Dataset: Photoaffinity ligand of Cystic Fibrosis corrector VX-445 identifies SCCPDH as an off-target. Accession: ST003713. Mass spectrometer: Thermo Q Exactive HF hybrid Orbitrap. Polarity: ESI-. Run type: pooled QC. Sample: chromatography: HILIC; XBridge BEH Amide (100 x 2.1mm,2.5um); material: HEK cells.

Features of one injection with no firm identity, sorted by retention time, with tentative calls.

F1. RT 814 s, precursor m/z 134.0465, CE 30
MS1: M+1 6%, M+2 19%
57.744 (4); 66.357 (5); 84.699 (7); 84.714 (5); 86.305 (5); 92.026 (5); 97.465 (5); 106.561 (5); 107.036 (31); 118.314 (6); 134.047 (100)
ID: Composition C5H4N5-; not identified further. This scan alone may not settle the call.

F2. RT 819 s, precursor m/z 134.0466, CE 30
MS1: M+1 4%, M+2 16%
56.938 (4); 92.025 (6) "C4H2N3- loss of CH2N2"; 107.036 (35) "C4H3N4- loss of HCN"; 134.046 (100) "C5H4N5- (precursor)"
ID: Composition C5H4N5-; not identified further. This scan alone may not settle the call. Estimated probability 0.97.

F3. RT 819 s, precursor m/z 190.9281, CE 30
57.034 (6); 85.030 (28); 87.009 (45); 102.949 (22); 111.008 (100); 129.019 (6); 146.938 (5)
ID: Likely inorganic or metal-containing ion. Estimated probability 0.80. The spectrum may be mixed.
